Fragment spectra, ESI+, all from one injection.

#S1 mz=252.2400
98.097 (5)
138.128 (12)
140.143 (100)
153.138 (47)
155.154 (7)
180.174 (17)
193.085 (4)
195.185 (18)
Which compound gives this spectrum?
Likely formula C15H29N3 ([M+H]+, ion C15H30N3+). Confidence 0.76. RT = 1.7 min.
Annotated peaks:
  m/z 195.185 C12H23N2+ (loss of C3H7N)
  m/z 180.174 C12H22N+ (loss of C3H8N2)
  m/z 155.154 C9H19N2+ (loss of C6H11N)
  m/z 153.138 C9H17N2+ (loss of C6H13N)
  m/z 140.143 C9H18N+
  m/z 138.128 C9H16N+
  m/z 98.097 C6H12N+

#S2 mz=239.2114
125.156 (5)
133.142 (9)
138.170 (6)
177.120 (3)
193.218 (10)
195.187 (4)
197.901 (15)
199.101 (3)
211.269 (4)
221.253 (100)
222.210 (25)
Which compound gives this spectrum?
The ion is C14H27N2O+. This scan alone may not settle the call. Much of the strong signal is not assigned to this ion. RT = 2.0 min

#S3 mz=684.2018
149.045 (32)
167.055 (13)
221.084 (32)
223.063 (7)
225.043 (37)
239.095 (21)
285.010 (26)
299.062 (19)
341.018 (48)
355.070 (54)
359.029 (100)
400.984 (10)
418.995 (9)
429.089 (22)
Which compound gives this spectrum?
Reads as siloxane background ion. Confidence 0.95. RT = 2.4 min

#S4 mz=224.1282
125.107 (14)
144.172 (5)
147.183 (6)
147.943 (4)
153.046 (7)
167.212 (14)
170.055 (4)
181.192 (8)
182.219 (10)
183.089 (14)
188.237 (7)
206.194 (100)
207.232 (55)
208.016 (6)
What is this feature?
The ion is C12H18NO3+. This scan alone may not settle the call. Much of the strong signal is not assigned to this ion. RT = 2.6 min

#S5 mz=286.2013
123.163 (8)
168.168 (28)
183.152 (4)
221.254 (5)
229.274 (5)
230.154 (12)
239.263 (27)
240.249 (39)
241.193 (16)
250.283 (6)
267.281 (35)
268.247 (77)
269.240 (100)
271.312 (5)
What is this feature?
Best ion formula, uncertain: C15H28NO4+. This scan alone may not settle the call. Much of the strong signal is not assigned to this ion. RT = 2.7 min

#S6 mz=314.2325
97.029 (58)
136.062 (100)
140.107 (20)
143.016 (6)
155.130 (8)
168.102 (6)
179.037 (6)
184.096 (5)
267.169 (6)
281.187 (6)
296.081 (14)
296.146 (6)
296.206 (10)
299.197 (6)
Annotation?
Best ion formula, uncertain: C17H32NO4+. This scan alone may not settle the call. RT = 2.7 min

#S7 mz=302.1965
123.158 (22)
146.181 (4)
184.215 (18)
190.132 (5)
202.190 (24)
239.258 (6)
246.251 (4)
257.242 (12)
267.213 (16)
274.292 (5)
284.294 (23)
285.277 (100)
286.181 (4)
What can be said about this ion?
Best ion formula, uncertain: C15H28NO5+. This scan alone may not settle the call. Much of the strong signal is not assigned to this ion. RT = 2.7 min

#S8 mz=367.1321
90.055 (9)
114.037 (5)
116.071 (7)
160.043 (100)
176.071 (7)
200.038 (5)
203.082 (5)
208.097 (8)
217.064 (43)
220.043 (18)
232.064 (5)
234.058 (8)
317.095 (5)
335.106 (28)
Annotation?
Likely COC(=O)C(NC(=O)Cc1ccccc1)C1NC(C(=O)O)C(C)(C)S1 (C17H22N2O5S, [M+H]+). Likely class: Carboxylic acids and derivatives. Confidence 0.72. RT = 2.8 min.
Candidates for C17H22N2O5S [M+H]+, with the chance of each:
  COC(=O)C(NC(=O)Cc1ccccc1)C1NC(C(=O)O)C(C)(C)S1: 72%
  not listed: 28%
Annotated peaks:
  m/z 335.106 C16H19N2O4S+ (loss of CH4O)
  m/z 317.095 C16H17N2O3S+ (loss of CH6O2)
  m/z 234.058 C12H12NO2S+
  m/z 232.064 C9H14NO4S+ from *C(C(=O)OC)C1NC(C(=O)O)C(C)(C)S1
  m/z 220.043 C11H10NO2S+
  m/z 208.097 C11H14NO3+ from *C(NC(=O)Cc1ccccc1)C(=O)OC
  m/z 203.082 C11H11N2O2+
  m/z 200.038 C8H10NO3S+
  m/z 176.071 C10H10NO2+
  m/z 160.043 C6H10NO2S+ from *C1NC(C(=O)O)C(C)(C)S1
  m/z 116.071 C5H10NO2+
  m/z 114.037 C5H8NS+
  m/z 90.055 C3H8NO2+

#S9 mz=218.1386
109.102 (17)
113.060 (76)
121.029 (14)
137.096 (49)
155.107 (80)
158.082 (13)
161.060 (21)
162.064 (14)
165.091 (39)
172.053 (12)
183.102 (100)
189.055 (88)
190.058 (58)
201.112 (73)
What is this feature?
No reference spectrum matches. No confident formula. Mass differences fit NH3 to 201.112, H2O + NH3 to 183.102. Small ions: 158.082 C7H12NO3+, 155.107 C9H15O2+, 113.060 C6H9O2+, 109.102 C8H13+. RT = 2.8 min

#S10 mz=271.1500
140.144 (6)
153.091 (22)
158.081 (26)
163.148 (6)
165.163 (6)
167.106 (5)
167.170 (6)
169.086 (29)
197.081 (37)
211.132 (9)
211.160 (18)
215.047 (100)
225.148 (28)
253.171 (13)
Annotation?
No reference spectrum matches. No confident formula. RT = 2.9 min

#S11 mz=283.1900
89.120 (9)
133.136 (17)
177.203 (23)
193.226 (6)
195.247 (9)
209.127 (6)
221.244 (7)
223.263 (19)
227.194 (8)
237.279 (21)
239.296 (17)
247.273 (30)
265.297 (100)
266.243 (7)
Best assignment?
The ion is C16H27O4+. This scan alone may not settle the call. Much of the strong signal is not assigned to this ion. RT = 3.1 min

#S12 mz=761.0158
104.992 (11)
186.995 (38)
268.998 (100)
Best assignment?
Probably not a sample metabolite as such: salt cluster ion, C18H27O18Na10+. Confidence 0.85. RT = 3.3 min

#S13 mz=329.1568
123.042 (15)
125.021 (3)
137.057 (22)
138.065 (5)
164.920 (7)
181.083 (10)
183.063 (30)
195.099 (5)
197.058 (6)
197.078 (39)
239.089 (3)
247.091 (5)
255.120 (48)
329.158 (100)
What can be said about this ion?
Best ion formula, uncertain: C14H26NaO7+. This scan alone may not settle the call. Confidence 0.70. RT = 3.4 min.
Annotated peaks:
  m/z 329.158 C14H26NaO7+ (precursor)
  m/z 255.120 C11H20NaO5+ (loss of C3H6O2)
  m/z 239.089 C10H16NaO5+ (loss of C4H10O2)
  m/z 197.078 C8H14NaO4+
  m/z 195.099 C9H16NaO3+
  m/z 183.063 C7H12NaO4+
  m/z 181.083 C8H14NaO3+
  m/z 137.057 C6H10NaO2+
  m/z 125.021 C4H6NaO3+
  m/z 123.042 C5H8NaO2+

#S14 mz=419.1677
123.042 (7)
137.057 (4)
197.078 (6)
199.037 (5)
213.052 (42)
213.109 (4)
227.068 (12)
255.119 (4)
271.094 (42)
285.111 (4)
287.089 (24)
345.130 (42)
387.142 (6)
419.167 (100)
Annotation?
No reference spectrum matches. Candidate ion formulas, none certain: C20H28NaO8+ 0.14. Mass differences fit CH4O to 387.142. RT = 3.4 min

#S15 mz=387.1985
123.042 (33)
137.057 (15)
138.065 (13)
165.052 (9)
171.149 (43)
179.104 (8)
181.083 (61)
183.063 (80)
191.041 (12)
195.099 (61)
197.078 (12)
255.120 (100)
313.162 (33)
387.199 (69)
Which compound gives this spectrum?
Likely formula C17H32O8 ([M+Na]+, ion C17H32NaO8+). Confidence 0.84. RT = 3.4 min.
Annotated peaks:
  m/z 387.199 C17H32NaO8+ (precursor)
  m/z 313.162 C14H26NaO6+ (loss of C3H6O2)
  m/z 255.120 C11H20NaO5+
  m/z 197.078 C8H14NaO4+
  m/z 195.099 C9H16NaO3+
  m/z 183.063 C7H12NaO4+
  m/z 181.083 C8H14NaO3+
  m/z 179.104 C9H16NaO2+
  m/z 165.052 C7H10NaO3+
  m/z 137.057 C6H10NaO2+
  m/z 123.042 C5H8NaO2+

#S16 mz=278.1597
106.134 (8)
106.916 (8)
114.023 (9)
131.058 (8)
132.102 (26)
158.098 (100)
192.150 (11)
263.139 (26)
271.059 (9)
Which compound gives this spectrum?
Best ion formula, uncertain: C12H24NO6+. This ion alone may not settle the call. RT = 3.4 min

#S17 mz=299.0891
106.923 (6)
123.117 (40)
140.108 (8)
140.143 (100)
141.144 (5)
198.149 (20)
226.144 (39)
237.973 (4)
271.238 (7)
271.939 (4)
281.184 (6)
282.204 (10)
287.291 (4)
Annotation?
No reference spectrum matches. No confident formula. Small ions: 140.108 C8H14NO+. RT = 3.4 min

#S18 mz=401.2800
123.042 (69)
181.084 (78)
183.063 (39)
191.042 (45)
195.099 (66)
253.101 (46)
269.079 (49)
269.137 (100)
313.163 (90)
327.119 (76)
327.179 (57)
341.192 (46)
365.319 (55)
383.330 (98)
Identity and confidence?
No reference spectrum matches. No confident formula. RT = 3.5 min

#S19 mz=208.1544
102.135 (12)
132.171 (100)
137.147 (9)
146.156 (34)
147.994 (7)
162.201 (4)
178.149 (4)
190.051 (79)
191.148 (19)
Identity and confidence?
The ion is C9H22NO4+. This scan alone may not settle the call. Much of the strong signal is not assigned to this ion. RT = 3.6 min

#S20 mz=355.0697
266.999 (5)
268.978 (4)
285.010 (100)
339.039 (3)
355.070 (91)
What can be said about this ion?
Reads as siloxane background ion. Confidence 0.95. RT = 3.6 min

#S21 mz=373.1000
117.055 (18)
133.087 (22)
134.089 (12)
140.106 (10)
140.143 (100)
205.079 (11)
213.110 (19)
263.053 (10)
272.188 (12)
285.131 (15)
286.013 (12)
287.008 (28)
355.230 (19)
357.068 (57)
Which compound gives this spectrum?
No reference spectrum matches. No confident formula. Small ions: 140.143 C9H18N+, 133.087 C6H13O3+, 117.055 C5H9O3+. RT = 3.8 min

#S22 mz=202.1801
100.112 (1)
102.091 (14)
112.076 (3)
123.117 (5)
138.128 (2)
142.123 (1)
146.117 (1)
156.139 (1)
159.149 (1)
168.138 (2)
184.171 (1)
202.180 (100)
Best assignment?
[M+H]+ of C11H23NO2; best candidate, uncertain: 4-Hydroxy-1-(2-hydroxyethyl)-2,2,6,6-tetramethylpiperidine, CC1(C)CC(O)CC(C)(C)N1CCO. Likely class: Piperidines. Confidence 0.67. RT = 3.8 min.
Candidates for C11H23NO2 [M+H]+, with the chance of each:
  4-Hydroxy-1-(2-hydroxyethyl)-2,2,6,6-tetramethylpiperidine, CC1(C)CC(O)CC(C)(C)N1CCO: 67%
  1-(2-hydroxyethyl)-2,2,5,6-tetramethylpiperidin-4-ol, CC1C(O)CC(C)(C)N(CCO)C1C: 3%
  not listed: 30%
Annotated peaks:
  m/z 202.180 C11H24NO2+ (precursor)
  m/z 184.171 C11H22NO+ (loss of H2O)
  m/z 168.138 C10H18NO+ (loss of CH6O)
  m/z 156.139 C9H18NO+ (loss of C2H6O)
  m/z 146.117 C7H16NO2+ (loss of C4H8)
  m/z 138.128 C9H16N+ (loss of C2H8O2)
  m/z 123.117 C9H15+ (loss of C2H9NO2)
  m/z 102.091 C5H12NO+
  m/z 100.112 C6H14N+

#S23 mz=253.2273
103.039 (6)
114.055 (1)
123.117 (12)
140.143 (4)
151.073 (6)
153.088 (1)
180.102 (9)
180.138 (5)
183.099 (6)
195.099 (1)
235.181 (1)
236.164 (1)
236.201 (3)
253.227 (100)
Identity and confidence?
Best ion formula, uncertain: C15H29N2O+. This scan alone may not settle the call. RT = 3.9 min

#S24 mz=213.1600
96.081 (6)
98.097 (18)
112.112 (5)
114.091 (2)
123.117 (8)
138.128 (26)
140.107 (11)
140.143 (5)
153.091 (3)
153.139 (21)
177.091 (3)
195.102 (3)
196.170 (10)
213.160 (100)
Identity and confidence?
Best ion formula, uncertain: C11H21N2O2+. Confidence 0.73. RT = 4.0 min.
Annotated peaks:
  m/z 213.160 C11H21N2O2+ (precursor)
  m/z 153.139 C9H17N2+ (loss of C2H4O2)
  m/z 153.091 C9H13O2+ (loss of C2H8N2)
  m/z 140.143 C9H18N+ (loss of C2H3NO2)
  m/z 140.107 C8H14NO+ (loss of C3H7NO)
  m/z 138.128 C9H16N+ (loss of C2H5NO2)
  m/z 123.117 C9H15+ (loss of C2H6N2O2)
  m/z 114.091 C6H12NO+ (loss of C5H9NO)
  m/z 112.112 C7H14N+
  m/z 98.097 C6H12N+
  m/z 96.081 C6H10N+

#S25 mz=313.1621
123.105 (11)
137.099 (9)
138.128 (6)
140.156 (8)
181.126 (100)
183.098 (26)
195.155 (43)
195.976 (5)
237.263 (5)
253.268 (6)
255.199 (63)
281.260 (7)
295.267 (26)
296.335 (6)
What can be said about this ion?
Best ion formula, uncertain: C14H26NaO6+. This scan alone may not settle the call. Much of the strong signal is not assigned to this ion. RT = 4.0 min

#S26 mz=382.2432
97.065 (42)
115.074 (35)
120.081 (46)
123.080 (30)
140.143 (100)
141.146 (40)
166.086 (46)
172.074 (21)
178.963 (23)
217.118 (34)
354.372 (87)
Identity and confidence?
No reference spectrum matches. No confident formula. Small ions: 140.143 C9H18N+, 120.081 C8H10N+, 97.065 C6H9O+. RT = 4.0 min

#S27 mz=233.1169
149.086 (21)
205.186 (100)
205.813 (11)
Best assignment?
The ion is C14H17O3+. This scan alone may not settle the call. Much of the strong signal is not assigned to this ion. RT = 4.0 min

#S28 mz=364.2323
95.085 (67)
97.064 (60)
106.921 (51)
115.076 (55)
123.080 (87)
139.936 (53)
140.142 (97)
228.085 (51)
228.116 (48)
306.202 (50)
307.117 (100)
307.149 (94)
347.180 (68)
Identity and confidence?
The ion is C17H34NO7+. This scan alone may not settle the call. RT = 4.1 min

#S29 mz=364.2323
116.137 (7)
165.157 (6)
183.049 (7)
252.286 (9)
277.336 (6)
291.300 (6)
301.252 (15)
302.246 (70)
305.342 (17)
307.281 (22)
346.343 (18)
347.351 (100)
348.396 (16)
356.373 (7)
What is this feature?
The ion is C17H34NO7+. This scan alone may not settle the call. Much of the strong signal is not assigned to this ion. RT = 4.1 min

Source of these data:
Species: Homo sapiens
Instrument: LTQ Orbitrap Velos
Run details: material: primary human airway epithelial cells; time: 12 h; treatment: icMERS-CoV infection; method: lipidomics LC-MS/MS positive mode, HSS T3 column, LTQ Orbitrap Velos
Project: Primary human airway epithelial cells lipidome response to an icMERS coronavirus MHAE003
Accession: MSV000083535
